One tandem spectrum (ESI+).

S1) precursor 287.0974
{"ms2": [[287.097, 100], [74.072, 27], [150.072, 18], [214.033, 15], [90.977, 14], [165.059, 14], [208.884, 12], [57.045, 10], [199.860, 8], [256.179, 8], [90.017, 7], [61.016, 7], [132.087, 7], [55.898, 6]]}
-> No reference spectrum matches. No confident formula. Fragments with one fitting formula: 74.072 C2H8N3+, 57.045 C2H5N2+. tR 0.7 min.
